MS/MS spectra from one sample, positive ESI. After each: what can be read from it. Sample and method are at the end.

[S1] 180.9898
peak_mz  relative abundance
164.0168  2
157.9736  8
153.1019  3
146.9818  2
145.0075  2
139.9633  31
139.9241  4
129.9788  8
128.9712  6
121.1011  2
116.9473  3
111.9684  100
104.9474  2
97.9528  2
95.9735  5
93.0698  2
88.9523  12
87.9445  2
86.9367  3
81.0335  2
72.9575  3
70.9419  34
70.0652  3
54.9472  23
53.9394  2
Likely inorganic or metal-containing ion. Confidence 0.80. Retention 38 s.

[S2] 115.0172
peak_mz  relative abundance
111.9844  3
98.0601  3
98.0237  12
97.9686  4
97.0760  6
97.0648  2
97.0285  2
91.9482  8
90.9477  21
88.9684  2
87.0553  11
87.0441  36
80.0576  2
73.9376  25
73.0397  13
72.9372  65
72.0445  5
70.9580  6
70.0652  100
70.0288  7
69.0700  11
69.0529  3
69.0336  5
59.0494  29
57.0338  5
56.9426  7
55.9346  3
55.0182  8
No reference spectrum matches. No confident formula. Retention 39 s.

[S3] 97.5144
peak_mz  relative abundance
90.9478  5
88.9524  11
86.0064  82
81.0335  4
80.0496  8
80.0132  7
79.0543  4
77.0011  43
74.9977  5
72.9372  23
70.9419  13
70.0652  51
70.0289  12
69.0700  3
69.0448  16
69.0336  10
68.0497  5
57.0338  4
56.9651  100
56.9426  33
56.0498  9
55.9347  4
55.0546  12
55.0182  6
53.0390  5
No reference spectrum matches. No confident formula. Retention 40 s.

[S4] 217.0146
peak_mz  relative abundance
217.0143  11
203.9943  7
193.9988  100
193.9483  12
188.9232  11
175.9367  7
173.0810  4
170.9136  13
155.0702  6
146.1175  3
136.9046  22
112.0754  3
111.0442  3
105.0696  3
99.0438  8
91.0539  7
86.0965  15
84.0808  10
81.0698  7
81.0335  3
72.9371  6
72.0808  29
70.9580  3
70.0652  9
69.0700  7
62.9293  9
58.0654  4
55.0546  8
Probably not a sample metabolite as such: iron adduct ion, FeC5H11N3O3+. Confidence 0.68. Retention 43 s.

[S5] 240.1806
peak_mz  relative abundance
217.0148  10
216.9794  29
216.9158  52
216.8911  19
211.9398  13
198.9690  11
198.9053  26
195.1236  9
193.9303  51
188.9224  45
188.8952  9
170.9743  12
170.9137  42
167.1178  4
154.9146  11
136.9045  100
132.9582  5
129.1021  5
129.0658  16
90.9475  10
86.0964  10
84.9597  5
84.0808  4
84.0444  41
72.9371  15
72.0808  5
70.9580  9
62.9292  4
Best ion formula, uncertain: C10H26NO5+. This spectrum alone may not be enough to confirm it. Much of the strong signal is not assigned to this ion. Retention 46 s.

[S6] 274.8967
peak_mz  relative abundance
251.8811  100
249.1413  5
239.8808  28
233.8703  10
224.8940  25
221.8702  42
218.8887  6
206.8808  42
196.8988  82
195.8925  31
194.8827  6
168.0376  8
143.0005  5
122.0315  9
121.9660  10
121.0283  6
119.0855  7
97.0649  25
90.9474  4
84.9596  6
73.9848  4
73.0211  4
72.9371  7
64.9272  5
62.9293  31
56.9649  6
Likely inorganic or metal-containing ion. Confidence 0.80. Retention 61 s.

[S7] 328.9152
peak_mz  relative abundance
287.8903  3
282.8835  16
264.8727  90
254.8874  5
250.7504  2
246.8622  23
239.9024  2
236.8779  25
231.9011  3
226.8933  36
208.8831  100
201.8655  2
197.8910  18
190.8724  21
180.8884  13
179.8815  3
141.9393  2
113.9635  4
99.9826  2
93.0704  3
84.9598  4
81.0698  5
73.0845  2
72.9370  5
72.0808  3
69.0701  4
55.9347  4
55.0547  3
Likely inorganic or metal-containing ion. Confidence 0.80. Retention 62 s.

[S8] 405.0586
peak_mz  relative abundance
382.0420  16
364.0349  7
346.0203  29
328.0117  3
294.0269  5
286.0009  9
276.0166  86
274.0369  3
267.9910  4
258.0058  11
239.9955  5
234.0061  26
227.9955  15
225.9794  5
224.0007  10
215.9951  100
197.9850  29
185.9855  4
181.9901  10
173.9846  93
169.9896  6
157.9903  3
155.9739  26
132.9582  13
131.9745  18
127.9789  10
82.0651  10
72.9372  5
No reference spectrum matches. Formula candidates: C12H20N2NaO8P2+, score 0.11. Precursor loses C5H7NO3 to 276.0166. Small ions: 82.0651 C5H8N+. Retention 65 s.

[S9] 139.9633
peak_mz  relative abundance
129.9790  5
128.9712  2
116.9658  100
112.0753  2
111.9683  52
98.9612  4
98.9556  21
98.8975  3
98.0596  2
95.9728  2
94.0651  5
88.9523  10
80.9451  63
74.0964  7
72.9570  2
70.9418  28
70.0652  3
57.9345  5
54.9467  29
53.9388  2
Likely inorganic or metal-containing ion. Confidence 0.80. Retention 65 s.

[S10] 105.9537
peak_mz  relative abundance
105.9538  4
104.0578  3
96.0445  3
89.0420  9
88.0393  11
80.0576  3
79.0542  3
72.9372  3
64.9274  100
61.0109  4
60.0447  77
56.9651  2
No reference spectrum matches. No confident formula. Retention 70 s.

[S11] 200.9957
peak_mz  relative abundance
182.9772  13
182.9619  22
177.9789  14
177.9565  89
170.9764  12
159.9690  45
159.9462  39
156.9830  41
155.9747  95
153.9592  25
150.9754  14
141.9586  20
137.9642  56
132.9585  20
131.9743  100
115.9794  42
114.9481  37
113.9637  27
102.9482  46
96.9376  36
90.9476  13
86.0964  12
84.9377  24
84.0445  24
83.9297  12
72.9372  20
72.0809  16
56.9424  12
Likely inorganic or metal-containing ion. Confidence 0.80. Retention 71 s.

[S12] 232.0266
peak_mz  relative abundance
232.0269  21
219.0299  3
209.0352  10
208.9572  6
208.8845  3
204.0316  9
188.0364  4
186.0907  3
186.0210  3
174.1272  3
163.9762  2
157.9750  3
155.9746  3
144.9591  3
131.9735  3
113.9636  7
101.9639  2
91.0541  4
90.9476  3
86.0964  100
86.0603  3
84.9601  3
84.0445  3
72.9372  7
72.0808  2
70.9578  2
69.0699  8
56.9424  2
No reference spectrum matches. No confident formula. Small ions: 69.0699 C5H9+. Retention 71 s.

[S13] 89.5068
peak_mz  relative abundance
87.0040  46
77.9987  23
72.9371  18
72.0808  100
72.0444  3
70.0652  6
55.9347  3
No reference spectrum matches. No confident formula. Retention 74 s.

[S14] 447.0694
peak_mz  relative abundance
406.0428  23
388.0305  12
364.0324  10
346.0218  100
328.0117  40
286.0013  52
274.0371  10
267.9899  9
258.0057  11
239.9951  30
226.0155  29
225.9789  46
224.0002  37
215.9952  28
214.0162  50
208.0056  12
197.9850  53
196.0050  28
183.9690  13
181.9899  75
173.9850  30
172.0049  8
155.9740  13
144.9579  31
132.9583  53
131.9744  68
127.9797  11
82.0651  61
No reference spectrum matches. No confident formula. Small ions: 82.0651 C5H8N+. Retention 74 s.

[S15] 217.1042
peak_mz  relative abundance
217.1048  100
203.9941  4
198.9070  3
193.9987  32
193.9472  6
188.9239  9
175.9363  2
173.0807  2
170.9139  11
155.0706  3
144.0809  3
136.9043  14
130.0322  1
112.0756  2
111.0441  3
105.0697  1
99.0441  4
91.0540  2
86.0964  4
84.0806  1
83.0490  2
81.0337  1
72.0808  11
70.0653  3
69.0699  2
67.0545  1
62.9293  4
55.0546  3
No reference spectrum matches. No confident formula. Small ions: 112.0756 C6H10NO+, 91.0540 C7H7+, 86.0964 C5H12N+, 72.0808 C4H10N+, 70.0653 C4H8N+, 55.0546 C4H7+. Retention 76 s.

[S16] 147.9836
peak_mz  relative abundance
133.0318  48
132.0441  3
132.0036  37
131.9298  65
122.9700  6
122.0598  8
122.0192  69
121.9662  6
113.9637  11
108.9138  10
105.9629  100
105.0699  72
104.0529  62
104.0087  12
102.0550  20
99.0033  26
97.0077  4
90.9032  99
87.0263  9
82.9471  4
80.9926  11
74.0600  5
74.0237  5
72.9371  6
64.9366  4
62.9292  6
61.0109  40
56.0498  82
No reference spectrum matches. No confident formula. Retention 77 s.

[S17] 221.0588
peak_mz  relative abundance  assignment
221.0585  100  C10H10ClN4+ precursor
208.0145  4
198.0187  33
186.0901  49  C10H10N4+•
185.0823  26  C10H9N4+ loss of HCl
180.0079  2
154.0286  12  C7H7ClN2+•
149.0119  4
133.1011  2
131.0014  5
119.0854  2
109.1008  2
108.0682  24  C6H8N2+•
107.0853  2
107.0605  8  C6H7N2+
107.0489  5
105.0695  4  C8H9+
104.1068  2
95.0853  5
93.0699  2  C7H9+
91.0540  2  C7H7+
84.9595  4
81.0699  5  C6H9+
79.0541  4  C6H7+
67.0543  5  C5H7+
58.0654  2
57.0702  2
56.9650  5
C10H10ClN4+; most likely C10H9ClN4 as [M+H]+. No structure assigned. Confidence 0.77. Retention 81 s.

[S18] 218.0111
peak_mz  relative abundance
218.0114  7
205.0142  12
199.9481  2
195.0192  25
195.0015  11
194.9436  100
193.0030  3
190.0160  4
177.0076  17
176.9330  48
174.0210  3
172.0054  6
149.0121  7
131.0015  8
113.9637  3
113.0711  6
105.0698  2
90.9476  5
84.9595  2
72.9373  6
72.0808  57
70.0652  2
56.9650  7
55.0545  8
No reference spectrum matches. No confident formula. Small ions: 55.0545 C4H7+. Retention 86 s.

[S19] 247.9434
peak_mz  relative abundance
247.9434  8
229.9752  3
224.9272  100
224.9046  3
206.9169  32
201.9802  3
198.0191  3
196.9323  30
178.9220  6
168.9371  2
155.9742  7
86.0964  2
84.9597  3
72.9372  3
Likely inorganic or metal-containing ion. Confidence 0.80. Retention 89 s.

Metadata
Organism or sample type: Mus musculus
Acquired on: Q Exactive
Method: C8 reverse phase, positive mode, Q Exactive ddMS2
Data set: Mice GIMap Small-Intestine Positive
